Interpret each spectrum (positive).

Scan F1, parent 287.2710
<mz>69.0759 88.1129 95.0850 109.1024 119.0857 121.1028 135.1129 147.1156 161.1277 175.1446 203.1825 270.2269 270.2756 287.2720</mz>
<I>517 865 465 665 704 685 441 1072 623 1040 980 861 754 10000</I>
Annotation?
Fragments with one fitting formula: 95.0850 C7H11+, 88.1129 C5H14N+. Eluted at 655 s.

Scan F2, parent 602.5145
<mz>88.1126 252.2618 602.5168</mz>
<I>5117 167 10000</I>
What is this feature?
Tentative composition C38H68NO4+. A better scan would help confirm this. Eluted at 662 s.
Peak formulas, by exact mass: m/z 602.5168 precursor | m/z 88.1126 C5H14N+

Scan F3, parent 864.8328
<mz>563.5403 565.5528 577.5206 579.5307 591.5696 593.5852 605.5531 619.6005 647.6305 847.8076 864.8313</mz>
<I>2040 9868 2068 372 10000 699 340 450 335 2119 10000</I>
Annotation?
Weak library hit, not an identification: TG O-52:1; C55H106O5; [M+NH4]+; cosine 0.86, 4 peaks. Precursor loses NH3 to 847.8076. Eluted at 671 s.

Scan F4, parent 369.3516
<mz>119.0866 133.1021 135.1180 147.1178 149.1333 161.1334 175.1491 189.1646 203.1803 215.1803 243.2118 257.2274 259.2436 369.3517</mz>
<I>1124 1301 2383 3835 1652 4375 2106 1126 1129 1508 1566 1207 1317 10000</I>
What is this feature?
Tentatively Cholesterol, CC(C)CCCC(C)C1CCC2C3CC=C4CC(O)CCC4(C)C3CCC12C or a related isomer (C27H46O, [M+H-H2O]+). Class: Steroids and steroid derivatives. Eluted at 655 s.
Candidates for C27H46O [M+H-H2O]+, with the chance of each: 0.40 Cholesterol, CC(C)CCCC(C)C1CCC2C3CC=C4CC(O)CCC4(C)C3CCC12C | 0.60 something else
Peak formulas, by exact mass: m/z 369.3517 precursor | m/z 259.2436 C19H31+ loss of C8H14 | m/z 257.2274 C19H29+ loss of C8H16 | m/z 243.2118 C18H27+ loss of C9H18 | m/z 215.1803 C16H23+ loss of C11H22 | m/z 203.1803 C15H23+ loss of C12H22 | m/z 189.1646 C14H21+ loss of C13H24 | m/z 175.1491 C13H19+ loss of C14H26 | m/z 161.1334 C12H17+ | m/z 149.1333 C11H17+ | m/z 147.1178 C11H15+ | m/z 133.1021 C10H13+ | m/z 119.0866 C9H11+

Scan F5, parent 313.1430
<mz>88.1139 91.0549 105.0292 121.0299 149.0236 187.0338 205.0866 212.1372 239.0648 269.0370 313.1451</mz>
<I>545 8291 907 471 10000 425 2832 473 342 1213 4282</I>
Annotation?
Tentative composition C19H21O4+. This spectrum alone may not be enough to confirm it. Eluted at 670 s.
Candidates for C19H20O4 [M+H]+, with the chance of each: 0.55 Benzyl butyl phthalate, CCCCOC(=O)c1ccccc1C(=O)OCc1ccccc1 | 0.45 something else
Peak formulas, by exact mass: m/z 313.1451 precursor | m/z 205.0866 C12H13O3+ loss of C7H8O | m/z 149.0236 C8H5O3+ loss of C11H16O | m/z 91.0549 C7H7+

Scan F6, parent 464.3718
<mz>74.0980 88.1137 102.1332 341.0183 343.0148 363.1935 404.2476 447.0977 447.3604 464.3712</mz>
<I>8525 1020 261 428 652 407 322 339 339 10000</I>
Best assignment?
Tentative composition C28H50NO4+. A better scan would help confirm this. Eluted at 679 s.

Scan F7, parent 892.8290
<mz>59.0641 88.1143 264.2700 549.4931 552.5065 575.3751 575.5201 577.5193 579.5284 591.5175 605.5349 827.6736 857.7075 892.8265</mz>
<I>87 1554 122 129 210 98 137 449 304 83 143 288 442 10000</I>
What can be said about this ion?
Tentative composition C56H110NO6+. A better scan would help confirm this. Eluted at 620 s.

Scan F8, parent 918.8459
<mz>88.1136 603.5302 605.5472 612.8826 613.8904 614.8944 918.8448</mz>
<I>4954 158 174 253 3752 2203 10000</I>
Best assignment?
Tentative composition C58H112NO6+. A better scan would help confirm this. Eluted at 620 s.

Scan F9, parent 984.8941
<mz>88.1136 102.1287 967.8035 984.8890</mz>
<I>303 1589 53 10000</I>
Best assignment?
Tentative composition C63H118NO6+. Class: Glycerolipids. A better scan would help confirm this. Eluted at 629 s.

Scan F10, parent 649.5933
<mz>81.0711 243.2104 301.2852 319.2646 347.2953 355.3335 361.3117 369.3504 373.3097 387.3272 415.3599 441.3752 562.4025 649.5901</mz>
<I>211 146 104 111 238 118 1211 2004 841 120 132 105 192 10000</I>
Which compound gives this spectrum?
Tentatively the lipid CE 18:2 (C45H76O2, [M+H]+). Eluted at 639 s.
Peak formulas, by exact mass: m/z 649.5901 precursor | m/z 441.3752 C30H49O2+ | m/z 415.3599 C28H47O2+ | m/z 387.3272 C26H43O2+ | m/z 373.3097 C25H41O2+ | m/z 369.3504 C27H45+ | m/z 361.3117 C24H41O2+ | m/z 347.2953 C23H39O2+ | m/z 319.2646 C21H35O2+ | m/z 243.2104 C18H27+

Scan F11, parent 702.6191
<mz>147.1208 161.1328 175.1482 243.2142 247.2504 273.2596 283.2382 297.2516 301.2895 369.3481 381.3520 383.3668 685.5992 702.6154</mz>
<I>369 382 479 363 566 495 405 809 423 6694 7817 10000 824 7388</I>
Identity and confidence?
Tentatively SE 28:1/20:5, CCC=CCC=CCC=CCC=CCC=CCCCC(=O)OC1CCC2(C)C(=CCC3C2CCC2(C)C(C(C)CCC(C)C(C)C)CCC32)C1 or a related isomer (C48H76O2, [M+NH4]+). Class: Steroids and steroid derivatives. Eluted at 627 s.
Candidates for C48H76O2 [M+NH4]+, with the chance of each: 0.54 SE 28:1/20:5, CCC=CCC=CCC=CCC=CCC=CCCCC(=O)OC1CCC2(C)C(=CCC3C2CCC2(C)C(C(C)CCC(C)C(C)C)CCC32)C1 | 0.46 something else
Peak formulas, by exact mass: m/z 702.6154 precursor | m/z 383.3668 C28H47+ | m/z 381.3520 C28H45+ | m/z 301.2895 C22H37+ | m/z 273.2596 C20H33+ | m/z 175.1482 C13H19+

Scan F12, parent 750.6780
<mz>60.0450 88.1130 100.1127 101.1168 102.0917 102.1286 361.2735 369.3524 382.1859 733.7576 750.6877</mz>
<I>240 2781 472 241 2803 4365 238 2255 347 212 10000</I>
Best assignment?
Ranked ion formulas (unconfirmed): C50H88NO3+ (85% of fragment height). Fragments with one fitting formula: 102.1286 C6H16N+, 100.1127 C6H14N+, 88.1130 C5H14N+, 60.0450 C2H6NO+. Eluted at 641 s.

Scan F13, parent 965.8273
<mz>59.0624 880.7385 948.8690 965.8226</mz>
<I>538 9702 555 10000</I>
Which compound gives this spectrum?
Tentative composition C61H109N2O6+. Another ion of the same compound would help confirm this. Eluted at 621 s.
Peak formulas, by exact mass: m/z 965.8226 precursor | m/z 880.7385 C56H98NO6+ loss of C5H11N

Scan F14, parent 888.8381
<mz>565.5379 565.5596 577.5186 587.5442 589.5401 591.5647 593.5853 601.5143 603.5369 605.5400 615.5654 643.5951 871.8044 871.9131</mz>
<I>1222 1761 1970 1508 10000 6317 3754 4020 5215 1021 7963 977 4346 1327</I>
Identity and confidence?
Composition C57H110NO5+; not identified further. A better scan would help confirm this. Eluted at 661 s.

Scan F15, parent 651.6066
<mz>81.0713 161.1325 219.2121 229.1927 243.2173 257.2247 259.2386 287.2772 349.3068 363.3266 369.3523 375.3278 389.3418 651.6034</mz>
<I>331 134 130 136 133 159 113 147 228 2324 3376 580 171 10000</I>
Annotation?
Tentatively the lipid CE 18:1 (C45H78O2, [M+H]+). Eluted at 656 s.
Peak formulas, by exact mass: m/z 651.6034 precursor | m/z 389.3418 C26H45O2+ | m/z 375.3278 C25H43O2+ | m/z 369.3523 C27H45+ | m/z 363.3266 C24H43O2+

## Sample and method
Method: reversed-phase LC-MS, positive mode, QTOF
Run type: pooled QC
Data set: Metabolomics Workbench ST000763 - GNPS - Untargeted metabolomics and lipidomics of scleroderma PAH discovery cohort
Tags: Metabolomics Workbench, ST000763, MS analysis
